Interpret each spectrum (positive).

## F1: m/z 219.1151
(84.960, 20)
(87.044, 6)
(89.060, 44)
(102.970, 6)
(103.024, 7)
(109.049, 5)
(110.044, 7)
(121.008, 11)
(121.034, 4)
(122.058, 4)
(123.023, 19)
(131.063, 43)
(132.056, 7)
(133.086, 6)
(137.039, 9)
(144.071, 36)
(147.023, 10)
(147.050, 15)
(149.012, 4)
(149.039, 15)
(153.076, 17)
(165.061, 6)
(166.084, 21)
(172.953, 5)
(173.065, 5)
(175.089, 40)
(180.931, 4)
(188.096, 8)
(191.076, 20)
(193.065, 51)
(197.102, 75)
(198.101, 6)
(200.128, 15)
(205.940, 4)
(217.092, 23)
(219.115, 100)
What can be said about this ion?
Low-mass fragments fit 89.060 C4H9O2+, 87.044 C4H7O2+. Retention 2.6 min.

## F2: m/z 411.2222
(59.050, 4)
(83.086, 2)
(86.060, 3)
(87.044, 43) C4H7O2+
(89.060, 77) C4H9O2+
(103.039, 100) C4H7O3+
(103.075, 4) C5H11O2+
(104.042, 3)
(124.041, 2)
(131.070, 14) C6H11O3+
(133.086, 37)
(147.065, 10) C6H11O4+
(175.096, 3)
(177.111, 3)
(191.092, 3)
(227.104, 12)
(273.813, 2)
(292.904, 5)
(295.745, 2)
(310.914, 8)
(332.799, 2)
(336.862, 11)
(350.876, 9)
(352.872, 13)
(354.874, 18)
(364.859, 3)
(368.885, 7)
(370.882, 46)
(382.869, 3)
(388.890, 14)
What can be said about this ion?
Likely formula C18H34O10 ([M+H]+, ion C18H35O10+). Estimated probability 0.87. Retention 2.6 min.
Structure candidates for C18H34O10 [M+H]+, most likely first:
  O=C1COCCOCCOCCOCCOCCOCCOCCOCCO1 (in silico), p=0.15
  none of these, p=0.85

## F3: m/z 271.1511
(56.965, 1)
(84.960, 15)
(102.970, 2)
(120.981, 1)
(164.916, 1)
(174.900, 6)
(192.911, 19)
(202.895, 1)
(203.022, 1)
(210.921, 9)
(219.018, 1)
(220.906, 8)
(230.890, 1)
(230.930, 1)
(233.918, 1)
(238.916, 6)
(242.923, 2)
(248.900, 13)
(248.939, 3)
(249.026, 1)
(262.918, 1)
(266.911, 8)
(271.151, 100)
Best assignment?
Reads as inorganic or metal-containing ion. Estimated probability 0.80. Retention 2.8 min.

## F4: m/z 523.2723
(79.054, 3) C6H7+
(87.044, 3) C4H7O2+
(89.060, 23) C4H9O2+
(90.063, 4)
(91.064, 2)
(133.086, 13)
(267.018, 2)
(275.109, 2) C10H20NaO7+
(289.089, 3) C10H18NaO8+
(303.699, 2)
(401.094, 2)
(451.214, 7) C18H36NaO11+ loss of C4H8O
(465.196, 2) C18H34NaO12+ loss of C4H10
(523.272, 100) C22H44NaO12+ (precursor)
Which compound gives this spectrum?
Likely formula C22H44O12 ([M+Na]+, ion C22H44NaO12+). This ion alone may not settle the call. Estimated probability 0.79. Retention 2.8 min.

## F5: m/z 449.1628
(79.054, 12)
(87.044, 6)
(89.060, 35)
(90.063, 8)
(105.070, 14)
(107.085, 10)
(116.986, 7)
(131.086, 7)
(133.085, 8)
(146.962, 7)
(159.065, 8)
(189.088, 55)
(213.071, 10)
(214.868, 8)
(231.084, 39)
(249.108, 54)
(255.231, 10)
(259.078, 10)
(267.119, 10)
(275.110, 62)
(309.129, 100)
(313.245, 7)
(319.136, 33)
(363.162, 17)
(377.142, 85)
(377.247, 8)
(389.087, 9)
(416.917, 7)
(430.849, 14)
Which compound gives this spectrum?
Neutral losses: C3H2O3 to 363.162. Low-mass fragments fit 131.086 C10H11+, 107.085 C8H11+, 105.070 C8H9+, 89.060 C4H9O2+, 87.044 C4H7O2+, 79.054 C6H7+. Retention 2.8 min.

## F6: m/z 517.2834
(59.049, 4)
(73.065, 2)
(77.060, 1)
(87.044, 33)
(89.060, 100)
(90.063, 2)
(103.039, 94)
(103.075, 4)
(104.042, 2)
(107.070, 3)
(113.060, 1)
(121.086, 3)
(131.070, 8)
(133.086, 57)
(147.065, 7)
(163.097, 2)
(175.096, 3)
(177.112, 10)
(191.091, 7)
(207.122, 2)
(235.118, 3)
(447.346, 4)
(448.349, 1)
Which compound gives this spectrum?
Low-mass fragments fit 131.070 C6H11O3+, 103.039 C4H7O3+, 89.060 C4H9O2+, 87.044 C4H7O2+. Tentative formulas, best first: C22H45O13+, score 0.37. Retention 2.8 min.

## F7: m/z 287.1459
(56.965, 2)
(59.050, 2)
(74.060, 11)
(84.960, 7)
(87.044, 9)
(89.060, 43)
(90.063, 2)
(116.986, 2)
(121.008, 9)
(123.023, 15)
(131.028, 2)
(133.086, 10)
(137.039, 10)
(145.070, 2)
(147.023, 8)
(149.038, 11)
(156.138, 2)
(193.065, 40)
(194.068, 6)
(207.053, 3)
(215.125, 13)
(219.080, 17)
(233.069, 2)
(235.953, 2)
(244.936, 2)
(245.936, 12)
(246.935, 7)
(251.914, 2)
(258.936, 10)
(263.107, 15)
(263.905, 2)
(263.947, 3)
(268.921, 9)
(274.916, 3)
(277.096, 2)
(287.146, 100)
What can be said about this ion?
Low-mass fragments fit 89.060 C4H9O2+, 87.044 C4H7O2+, 74.060 C3H8NO+, 59.050 C3H7O+. Retention 2.9 min.

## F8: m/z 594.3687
(59.050, 10) C3H7O+
(69.034, 2)
(73.029, 3)
(73.065, 3)
(87.044, 91) C4H7O2+
(88.047, 2)
(89.060, 100) C4H9O2+
(90.063, 3)
(95.049, 1)
(103.039, 12) C4H7O3+
(103.075, 7) C5H11O2+
(104.042, 2)
(107.070, 3)
(113.060, 5) C6H9O2+
(117.091, 2)
(121.086, 2)
(131.070, 21) C6H11O3+
(133.086, 59)
(134.089, 3)
(147.065, 1)
(147.102, 2)
(157.086, 2)
(163.096, 2)
(175.096, 12) C8H15O4+
(177.112, 16) C8H17O4+
(178.115, 1)
(207.123, 1)
(219.123, 4) C10H19O5+
(221.138, 2)
(283.174, 1)
(415.253, 1)
(447.346, 4)
(448.348, 1)
(459.280, 1)
What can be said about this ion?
Likely formula C25H52O14 ([M+NH4]+, ion C25H56NO14+). Estimated probability 0.81. Retention 3.0 min.

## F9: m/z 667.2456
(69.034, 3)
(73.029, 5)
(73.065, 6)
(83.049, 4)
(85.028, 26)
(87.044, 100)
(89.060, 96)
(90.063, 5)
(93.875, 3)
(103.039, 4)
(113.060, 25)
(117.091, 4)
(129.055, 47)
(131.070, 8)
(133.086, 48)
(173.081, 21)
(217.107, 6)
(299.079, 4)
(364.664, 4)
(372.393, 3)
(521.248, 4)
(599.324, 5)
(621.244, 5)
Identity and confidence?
Low-mass fragments fit 131.070 C6H11O3+, 129.055 C6H9O3+, 113.060 C6H9O2+, 89.060 C4H9O2+, 87.044 C4H7O2+, 85.028 C4H5O2+, 73.065 C4H9O+, 73.029 C3H5O2+. Retention 3.0 min.

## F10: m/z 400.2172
(57.070, 2)
(73.029, 100) C3H5O2+
(73.065, 3)
(74.032, 1)
(81.070, 1)
(87.044, 5) C4H7O2+
(89.060, 66) C4H9O2+
(90.063, 1)
(101.059, 2)
(103.039, 4) C4H7O3+
(111.044, 1)
(117.055, 2)
(117.091, 3)
(131.071, 5) C6H11O3+
(133.086, 45)
(134.089, 4)
(135.003, 1)
(177.112, 10) C8H17O4+
(205.107, 4)
(233.071, 2)
(239.149, 2)
(327.201, 17) C14H31O8+ loss of C2H3NO2
(355.197, 6) C15H31O9+ loss of CH3NO
(377.092, 1)
(400.216, 2) C16H34NO10+ (precursor)
What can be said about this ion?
Ion formula probably C16H34NO10+. Estimated probability 0.65. Retention 3.0 min.
Structure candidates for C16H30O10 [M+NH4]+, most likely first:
  O=C(O)CCOCCOCCOCCOCCOCCOCCC(=O)O, p=0.38
  O=COCCOCCOCCOCCOCCOCCOCCOC=O (in silico), p=0.03
  none of these, p=0.59

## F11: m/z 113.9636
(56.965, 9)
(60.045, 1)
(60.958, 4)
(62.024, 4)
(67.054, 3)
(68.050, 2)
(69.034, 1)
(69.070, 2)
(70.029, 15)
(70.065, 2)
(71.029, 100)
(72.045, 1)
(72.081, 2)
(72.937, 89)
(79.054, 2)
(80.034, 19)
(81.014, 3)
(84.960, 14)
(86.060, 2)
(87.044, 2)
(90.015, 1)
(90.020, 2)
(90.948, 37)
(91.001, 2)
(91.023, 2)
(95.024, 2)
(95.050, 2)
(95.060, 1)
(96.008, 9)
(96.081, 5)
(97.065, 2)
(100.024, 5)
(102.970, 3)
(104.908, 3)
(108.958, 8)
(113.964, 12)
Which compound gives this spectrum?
Not annotated. Retention 3.1 min.

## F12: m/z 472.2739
(56.960, 2)
(59.050, 10) C3H7O+
(67.016, 2)
(73.029, 13) C3H5O2+
(81.070, 2)
(87.044, 73) C4H7O2+
(88.047, 3)
(89.060, 100) C4H9O2+
(91.054, 10) C7H7+
(101.060, 4) C5H9O2+
(103.039, 80) C4H7O3+
(103.075, 10) C5H11O2+
(105.070, 11) C8H9+
(115.075, 5) C6H11O2+
(131.070, 14) C6H11O3+
(133.086, 55)
(133.101, 35)
(147.065, 11) C6H11O4+
(163.097, 3)
(166.090, 4)
(173.081, 3)
(175.096, 9) C8H15O4+
(177.112, 12) C8H17O4+
(188.104, 8)
(191.092, 5) C8H15O5+
(215.074, 35)
(217.107, 4) C10H17O5+
(275.092, 3)
(283.175, 2)
(335.115, 4)
(339.981, 2)
(340.180, 3)
(447.348, 5)
(472.276, 13) C20H42NO11+ (precursor)
Which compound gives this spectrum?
Likely formula C20H38O11 ([M+NH4]+, ion C20H42NO11+). Estimated probability 0.84. Retention 3.1 min.
Structure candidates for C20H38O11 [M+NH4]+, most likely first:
  O=C1COCCOCCOCCOCCOCCOCCOCCOCCOCCO1 (in silico), p=0.15
  C=COCCOCCOCCOCCOCCOCCOCCOCCOCC(=O)O, p=0.03
  none of these, p=0.82

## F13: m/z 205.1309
(56.965, 5)
(60.045, 4) C2H6NO+
(72.081, 4) C4H10N+
(81.034, 3)
(84.044, 11) C4H6NO+
(84.960, 9)
(90.976, 1)
(95.085, 1)
(100.024, 3)
(102.970, 3)
(113.963, 5)
(126.055, 17)
(131.974, 1)
(138.055, 1)
(159.050, 4)
(161.065, 4)
(168.008, 4)
(169.028, 7)
(177.060, 4)
(178.032, 3)
(178.087, 3)
(178.120, 75) C9H17NNaO+ loss of HCN
(182.066, 8)
(182.936, 4)
(182.997, 7)
(183.025, 3)
(183.078, 4)
(184.940, 1)
(186.076, 1)
(191.942, 8)
(193.946, 12)
(196.131, 2)
(200.076, 5)
(200.946, 6)
(201.007, 12)
(205.131, 100) C10H18N2NaO+ (precursor)
Identity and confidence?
Ion formula probably C10H18N2NaO+. Estimated probability 0.62. Retention 3.2 min.

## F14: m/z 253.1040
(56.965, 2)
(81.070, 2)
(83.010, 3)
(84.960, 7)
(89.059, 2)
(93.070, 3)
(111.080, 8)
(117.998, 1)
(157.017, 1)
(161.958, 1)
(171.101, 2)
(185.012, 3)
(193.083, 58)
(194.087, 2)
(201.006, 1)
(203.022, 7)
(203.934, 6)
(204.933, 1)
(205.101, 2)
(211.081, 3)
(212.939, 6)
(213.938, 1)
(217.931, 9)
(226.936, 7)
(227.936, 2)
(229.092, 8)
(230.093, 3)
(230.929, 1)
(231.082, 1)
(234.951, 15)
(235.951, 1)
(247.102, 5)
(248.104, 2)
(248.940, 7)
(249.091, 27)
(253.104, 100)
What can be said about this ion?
Likely formula C11H18O5 ([M+Na]+, ion C11H18NaO5+). Retention 3.2 min.

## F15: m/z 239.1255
(56.965, 4)
(84.960, 27)
(89.060, 100) C4H9O2+
(95.049, 1)
(102.970, 3)
(107.070, 2)
(120.981, 2)
(123.042, 4) C5H8NaO2+
(123.080, 1)
(133.086, 34)
(151.097, 3)
(157.017, 3)
(165.089, 14) C8H14NaO2+ loss of C3H6O2
(169.028, 2)
(175.028, 17)
(177.112, 2)
(188.956, 2)
(193.038, 6)
(195.123, 2)
(198.001, 12)
(198.044, 3)
(206.966, 2)
(216.011, 10)
(216.054, 2)
(216.951, 7)
(220.097, 2)
(220.926, 2)
(234.961, 10)
(239.125, 7) C11H20NaO4+ (precursor)
Annotation?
Likely formula C11H20O4 ([M+Na]+, ion C11H20NaO4+). This scan alone may not settle the call. Estimated probability 0.77. Retention 3.2 min.

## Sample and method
Organism or sample type: Homo sapiens
MS platform: Q Exactive
Study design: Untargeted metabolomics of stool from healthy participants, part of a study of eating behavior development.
Extract: ethanol-water (9:1)
Material: stool
Method: C18 RP-UHPLC, Q Exactive, positive mode
Clinical group: healthy
Title: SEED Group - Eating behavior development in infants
